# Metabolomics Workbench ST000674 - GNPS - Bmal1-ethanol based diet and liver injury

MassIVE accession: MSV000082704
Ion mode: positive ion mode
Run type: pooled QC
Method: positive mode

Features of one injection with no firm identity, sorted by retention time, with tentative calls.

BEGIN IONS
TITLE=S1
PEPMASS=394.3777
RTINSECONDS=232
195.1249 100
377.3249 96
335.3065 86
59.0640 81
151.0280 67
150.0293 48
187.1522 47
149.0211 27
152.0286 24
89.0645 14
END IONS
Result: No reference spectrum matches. No formula scored well. Neutral losses: C3H9N to 335.3065. Fragments with one fitting formula: 150.0293 C6H4N3O2+.

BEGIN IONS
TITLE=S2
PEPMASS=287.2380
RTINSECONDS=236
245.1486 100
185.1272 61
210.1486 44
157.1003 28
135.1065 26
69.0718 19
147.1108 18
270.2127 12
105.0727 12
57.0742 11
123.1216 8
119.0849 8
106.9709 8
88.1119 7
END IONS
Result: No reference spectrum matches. No formula scored well. Neutral losses: NH3 to 270.2127. Fragments with one fitting formula: 119.0849 C9H11+.

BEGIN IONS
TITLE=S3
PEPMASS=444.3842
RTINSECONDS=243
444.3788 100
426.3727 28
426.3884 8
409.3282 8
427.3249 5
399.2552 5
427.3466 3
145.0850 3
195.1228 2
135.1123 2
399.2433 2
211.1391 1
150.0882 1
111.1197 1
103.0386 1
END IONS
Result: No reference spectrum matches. No formula scored well. Neutral losses: H2O to 426.3727. Fragments with one fitting formula: 135.1123 C5H15N2O2+.

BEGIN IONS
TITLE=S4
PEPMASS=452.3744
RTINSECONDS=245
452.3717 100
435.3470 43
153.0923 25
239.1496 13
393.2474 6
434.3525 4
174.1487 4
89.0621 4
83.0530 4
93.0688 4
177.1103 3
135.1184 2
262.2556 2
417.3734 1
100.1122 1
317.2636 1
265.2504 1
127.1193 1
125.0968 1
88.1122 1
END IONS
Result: Tentative composition C27H50NO4+. A better scan would help confirm this.

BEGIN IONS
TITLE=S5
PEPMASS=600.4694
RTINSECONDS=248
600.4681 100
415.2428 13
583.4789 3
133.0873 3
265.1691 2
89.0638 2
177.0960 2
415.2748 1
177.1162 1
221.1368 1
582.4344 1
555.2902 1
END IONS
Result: Tentative composition C30H66NO10+.

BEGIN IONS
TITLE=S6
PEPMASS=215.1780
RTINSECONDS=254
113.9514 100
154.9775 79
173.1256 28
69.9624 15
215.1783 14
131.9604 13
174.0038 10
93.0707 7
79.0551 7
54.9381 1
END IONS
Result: Tentative composition C16H23+. Possibly formed in the source. Some main peaks are unassigned, so the spectrum may be mixed.

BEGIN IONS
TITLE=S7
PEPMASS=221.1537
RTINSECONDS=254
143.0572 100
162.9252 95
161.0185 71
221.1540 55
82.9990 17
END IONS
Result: Tentative composition C14H21O2+.

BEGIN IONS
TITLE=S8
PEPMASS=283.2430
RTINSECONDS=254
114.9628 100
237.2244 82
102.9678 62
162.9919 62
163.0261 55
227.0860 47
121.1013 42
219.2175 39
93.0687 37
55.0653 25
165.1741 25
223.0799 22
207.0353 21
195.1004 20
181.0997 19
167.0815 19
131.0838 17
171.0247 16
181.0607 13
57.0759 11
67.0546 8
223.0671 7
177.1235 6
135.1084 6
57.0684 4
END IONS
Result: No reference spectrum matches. No formula scored well. Fragments with one fitting formula: 121.1013 C9H13+, 67.0546 C5H7+.

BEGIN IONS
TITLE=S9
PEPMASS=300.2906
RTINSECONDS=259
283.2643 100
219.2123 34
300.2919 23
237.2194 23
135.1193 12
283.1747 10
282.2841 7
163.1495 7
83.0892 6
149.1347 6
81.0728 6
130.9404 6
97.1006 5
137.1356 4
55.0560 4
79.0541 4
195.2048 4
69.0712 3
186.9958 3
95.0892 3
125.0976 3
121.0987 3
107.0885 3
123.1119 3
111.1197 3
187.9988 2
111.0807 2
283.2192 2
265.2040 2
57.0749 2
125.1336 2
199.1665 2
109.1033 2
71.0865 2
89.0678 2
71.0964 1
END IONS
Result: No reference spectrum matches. Ranked ion formulas (unconfirmed): C18H38NO2+ (score 0.73, explains 34%). The first would be C18H37NO2 as [M+H]+. If C18H38NO2+: main product ions: 283.2643 C18H35O2+, 219.2123 C16H27+, 97.1006 C7H13+. Neutral losses: NH3 to 283.2643.

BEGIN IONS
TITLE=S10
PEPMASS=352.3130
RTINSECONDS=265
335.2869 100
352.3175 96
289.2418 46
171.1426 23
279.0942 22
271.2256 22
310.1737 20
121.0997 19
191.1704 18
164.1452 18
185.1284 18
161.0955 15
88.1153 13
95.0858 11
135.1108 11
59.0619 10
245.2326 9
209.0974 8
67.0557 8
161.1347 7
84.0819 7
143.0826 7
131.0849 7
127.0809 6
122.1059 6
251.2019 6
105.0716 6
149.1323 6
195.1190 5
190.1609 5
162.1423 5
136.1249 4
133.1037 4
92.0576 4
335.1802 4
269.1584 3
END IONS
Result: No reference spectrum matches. No formula scored well. Neutral losses: NH3 to 335.2869. Fragments with one fitting formula: 149.1323 C11H17+, 95.0858 C7H11+, 84.0819 C5H10N+.

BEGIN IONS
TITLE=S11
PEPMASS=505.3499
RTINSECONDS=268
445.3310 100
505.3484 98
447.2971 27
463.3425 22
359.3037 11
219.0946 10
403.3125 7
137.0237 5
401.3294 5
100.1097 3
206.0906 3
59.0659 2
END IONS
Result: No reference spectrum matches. No formula scored well. Neutral losses: C2H2O to 463.3425, C2H4O2 to 445.3310.

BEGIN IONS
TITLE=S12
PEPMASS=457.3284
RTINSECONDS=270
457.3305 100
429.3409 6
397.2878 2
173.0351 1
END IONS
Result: Tentative composition C27H46NaO4+. This ion alone may not settle the call.

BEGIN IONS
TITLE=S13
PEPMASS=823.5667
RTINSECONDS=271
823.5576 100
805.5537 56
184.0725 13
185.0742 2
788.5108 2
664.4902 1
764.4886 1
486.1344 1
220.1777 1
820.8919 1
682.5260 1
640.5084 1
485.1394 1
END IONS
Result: Tentative composition C46H81NO9P+. The selected precursor is its M+1 isotope peak.

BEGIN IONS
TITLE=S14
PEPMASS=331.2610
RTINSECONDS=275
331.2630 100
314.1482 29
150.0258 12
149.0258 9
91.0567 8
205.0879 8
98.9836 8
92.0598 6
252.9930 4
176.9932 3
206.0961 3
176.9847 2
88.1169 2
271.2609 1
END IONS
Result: The ion is C20H36NaO2+. This ion alone may not settle the call.

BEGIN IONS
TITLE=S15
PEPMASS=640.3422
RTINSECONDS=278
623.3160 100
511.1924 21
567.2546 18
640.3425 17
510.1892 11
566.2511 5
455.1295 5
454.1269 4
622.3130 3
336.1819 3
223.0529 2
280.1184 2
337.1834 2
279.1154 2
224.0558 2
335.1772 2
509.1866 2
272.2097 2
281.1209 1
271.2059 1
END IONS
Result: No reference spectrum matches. No formula scored well. Neutral losses: NH3 to 623.3160.

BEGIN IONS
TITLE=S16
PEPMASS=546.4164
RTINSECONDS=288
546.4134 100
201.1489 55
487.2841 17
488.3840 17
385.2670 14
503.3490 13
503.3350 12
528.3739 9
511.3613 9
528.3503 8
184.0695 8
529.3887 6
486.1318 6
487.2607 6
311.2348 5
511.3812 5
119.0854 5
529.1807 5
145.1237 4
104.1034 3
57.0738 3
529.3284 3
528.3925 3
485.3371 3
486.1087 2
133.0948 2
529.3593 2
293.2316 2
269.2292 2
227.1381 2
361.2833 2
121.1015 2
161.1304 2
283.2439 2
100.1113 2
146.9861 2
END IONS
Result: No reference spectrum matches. No formula scored well. Neutral losses: NH3 to 529.3887. Fragments with one fitting formula: 119.0854 C9H11+.
